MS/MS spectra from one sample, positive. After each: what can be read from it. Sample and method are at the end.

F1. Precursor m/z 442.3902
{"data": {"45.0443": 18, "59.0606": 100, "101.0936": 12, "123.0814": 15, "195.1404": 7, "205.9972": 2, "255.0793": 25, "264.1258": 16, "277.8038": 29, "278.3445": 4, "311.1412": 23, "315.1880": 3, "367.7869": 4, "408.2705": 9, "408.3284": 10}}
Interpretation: Small ions: 123.0814 C8H11O+, 59.0606 C2H7N2+. Formula: undetermined. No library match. Eluted at 8.5 min.

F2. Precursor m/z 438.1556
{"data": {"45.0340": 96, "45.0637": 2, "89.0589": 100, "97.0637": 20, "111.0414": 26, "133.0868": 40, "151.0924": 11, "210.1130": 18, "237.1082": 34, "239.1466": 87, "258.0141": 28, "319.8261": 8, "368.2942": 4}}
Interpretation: Small ions: 89.0589 C4H9O2+, 45.0340 C2H5O+. Often a marker: 89.0589 (polyethylene glycol unit); isomers are possible. Formula: undetermined. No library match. Eluted at 9.5 min.

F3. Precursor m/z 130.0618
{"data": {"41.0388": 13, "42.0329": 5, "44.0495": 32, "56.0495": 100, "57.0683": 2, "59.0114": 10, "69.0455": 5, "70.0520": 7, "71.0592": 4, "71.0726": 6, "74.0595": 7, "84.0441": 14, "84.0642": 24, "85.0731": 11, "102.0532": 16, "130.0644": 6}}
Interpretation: Tentative composition C4H8N3O2+. Estimated probability 0.61. Eluted at 14.1 min.
Peak formulas, by exact mass: 41.0388 C3H5+ (CH3N3O2 lost) | 42.0329 C2H4N+ (C2H4N2O2 lost) | 44.0495 C2H6N+ (C2H2N2O2 lost) | 56.0495 C3H6N+ (CH2N2O2 lost) | 69.0455 C3H5N2+ (CH3NO2 lost) | 71.0592 C3H7N2+ (CHNO2 lost) | 74.0595 C3H8NO+ (CN2O lost)

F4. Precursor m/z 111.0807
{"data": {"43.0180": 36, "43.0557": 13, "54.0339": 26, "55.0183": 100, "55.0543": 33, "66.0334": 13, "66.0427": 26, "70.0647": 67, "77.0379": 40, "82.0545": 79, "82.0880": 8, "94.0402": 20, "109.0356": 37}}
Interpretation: Neutral losses: C4H8 to 55.0183, C5H8 to 43.0180. Small ions: 66.0334 C4H4N+, 55.0543 C4H7+, 55.0183 C3H3O+, 54.0339 C3H4N+, 43.0180 C2H3O+. Formula: undetermined. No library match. Eluted at 20.7 min.

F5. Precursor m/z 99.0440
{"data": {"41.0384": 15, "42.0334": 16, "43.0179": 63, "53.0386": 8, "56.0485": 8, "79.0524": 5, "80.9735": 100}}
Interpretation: Likely formula C5H6O2 ([M+H]+, ion C5H7O2+). Some main peaks are unassigned, so the spectrum may be mixed. Eluted at 21.3 min.

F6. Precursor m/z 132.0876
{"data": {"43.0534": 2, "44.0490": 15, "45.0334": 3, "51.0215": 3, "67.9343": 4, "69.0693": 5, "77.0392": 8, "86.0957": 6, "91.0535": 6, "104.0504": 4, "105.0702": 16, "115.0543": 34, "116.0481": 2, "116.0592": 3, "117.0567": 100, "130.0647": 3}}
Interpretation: Small ions: 86.0957 C5H12N+. Formula: undetermined. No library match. Eluted at 8.3 min.

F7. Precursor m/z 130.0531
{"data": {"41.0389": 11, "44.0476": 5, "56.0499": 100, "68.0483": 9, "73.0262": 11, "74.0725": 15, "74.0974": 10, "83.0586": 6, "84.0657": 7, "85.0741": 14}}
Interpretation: Formula: undetermined. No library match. Eluted at 14.2 min.

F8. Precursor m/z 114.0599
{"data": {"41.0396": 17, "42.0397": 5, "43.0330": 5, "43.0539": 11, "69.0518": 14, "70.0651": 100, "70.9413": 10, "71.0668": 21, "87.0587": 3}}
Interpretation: Formula: undetermined. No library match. Eluted at 12.5 min.

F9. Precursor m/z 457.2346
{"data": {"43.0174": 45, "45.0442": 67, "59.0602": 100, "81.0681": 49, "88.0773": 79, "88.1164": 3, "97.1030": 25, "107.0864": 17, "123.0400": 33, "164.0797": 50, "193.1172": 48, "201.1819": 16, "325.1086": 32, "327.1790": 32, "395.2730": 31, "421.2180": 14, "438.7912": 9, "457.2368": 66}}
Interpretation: Small ions: 107.0864 C8H11+, 59.0602 C2H7N2+, 43.0174 C2H3O+. Formula: undetermined. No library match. Eluted at 21.3 min.

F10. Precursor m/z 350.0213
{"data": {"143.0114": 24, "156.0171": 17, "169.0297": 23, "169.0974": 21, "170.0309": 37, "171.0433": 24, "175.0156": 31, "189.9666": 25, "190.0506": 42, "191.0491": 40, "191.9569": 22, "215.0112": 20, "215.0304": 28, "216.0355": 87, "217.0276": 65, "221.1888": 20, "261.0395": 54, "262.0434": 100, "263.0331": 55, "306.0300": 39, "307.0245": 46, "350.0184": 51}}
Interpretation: Neutral losses: CO2 to 306.0300. Formula: undetermined. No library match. Eluted at 13.9 min.

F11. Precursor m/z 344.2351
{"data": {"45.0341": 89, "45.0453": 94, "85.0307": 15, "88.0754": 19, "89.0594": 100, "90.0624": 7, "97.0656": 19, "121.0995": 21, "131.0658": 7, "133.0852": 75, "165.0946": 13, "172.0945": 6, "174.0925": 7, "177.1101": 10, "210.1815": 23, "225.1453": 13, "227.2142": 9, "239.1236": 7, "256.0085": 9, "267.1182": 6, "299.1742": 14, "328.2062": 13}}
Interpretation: Small ions: 97.0656 C6H9O+, 89.0594 C4H9O2+, 88.0754 C4H10NO+, 45.0341 C2H5O+. Often a marker: 89.0594 (polyethylene glycol unit); isomers are possible. Formula: undetermined. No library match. Eluted at 7.0 min.

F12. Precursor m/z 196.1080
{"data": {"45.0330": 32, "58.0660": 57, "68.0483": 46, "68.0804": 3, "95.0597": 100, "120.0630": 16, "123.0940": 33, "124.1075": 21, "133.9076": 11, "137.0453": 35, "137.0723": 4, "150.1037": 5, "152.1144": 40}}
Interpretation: Small ions: 95.0597 C5H7N2+, 58.0660 C3H8N+, 45.0330 C2H5O+. Formula candidates: C9H14N3O2+, score 0.50. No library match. Eluted at 11.3 min.

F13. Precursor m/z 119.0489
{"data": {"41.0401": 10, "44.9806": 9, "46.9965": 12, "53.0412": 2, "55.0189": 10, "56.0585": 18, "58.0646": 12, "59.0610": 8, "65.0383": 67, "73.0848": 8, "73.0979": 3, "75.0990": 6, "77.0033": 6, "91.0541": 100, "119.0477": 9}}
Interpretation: Likely formula C8H6O ([M+H]+, ion C8H7O+). This scan alone may not settle the call. Estimated probability 0.77. Eluted at 9.5 min.
Peak formulas, by exact mass: 55.0189 C3H3O+ (C5H4 lost) | 65.0383 C5H5+ (C3H2O lost) | 91.0541 C7H7+ (CO lost) | 119.0477 C8H7O+ precursor
Chance of each structure for C8H6O [M+H]+: Benzofuran, c1ccc2occc2c1: 0.18 | none of these: 0.82

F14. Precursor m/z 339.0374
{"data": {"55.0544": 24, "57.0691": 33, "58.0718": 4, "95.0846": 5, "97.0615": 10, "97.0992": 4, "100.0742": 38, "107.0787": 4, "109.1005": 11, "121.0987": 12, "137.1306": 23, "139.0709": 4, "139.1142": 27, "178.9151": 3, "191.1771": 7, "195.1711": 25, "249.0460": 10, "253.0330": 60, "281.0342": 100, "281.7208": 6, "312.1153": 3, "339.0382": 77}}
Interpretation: Small ions: 57.0691 C4H9+, 55.0544 C4H7+. Formula: undetermined. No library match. Eluted at 12.1 min.

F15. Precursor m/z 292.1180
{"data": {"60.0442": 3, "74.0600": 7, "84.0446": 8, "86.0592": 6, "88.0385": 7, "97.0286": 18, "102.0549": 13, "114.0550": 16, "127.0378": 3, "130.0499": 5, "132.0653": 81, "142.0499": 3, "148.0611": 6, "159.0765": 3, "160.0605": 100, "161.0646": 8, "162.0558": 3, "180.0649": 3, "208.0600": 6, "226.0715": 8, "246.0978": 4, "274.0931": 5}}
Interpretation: Formula candidates: C15H18NO5+, score 0.80. The first would be C15H17NO5 as [M+H]+. Under C15H18NO5+: main product ions: 226.0715 C10H12NO5+, 208.0600 C10H10NO4+, 160.0605 C6H10NO4+, 148.0611 C5H10NO4+, 132.0653 C5H10NO3+, 130.0499 C5H8NO3+, 114.0550 C5H8NO2+, 102.0549 C4H8NO2+, 97.0286 C5H5O2+, 88.0385 C3H6NO2+, 86.0592 C4H8NO+, 84.0446 C4H6NO+, 74.0600 C3H8NO+. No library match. Eluted at 13.2 min.

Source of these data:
Organism or sample type: Homo sapiens
MS platform: 6545 Q-TOF LC/MS
Dose: 2 uL injection
Dataset: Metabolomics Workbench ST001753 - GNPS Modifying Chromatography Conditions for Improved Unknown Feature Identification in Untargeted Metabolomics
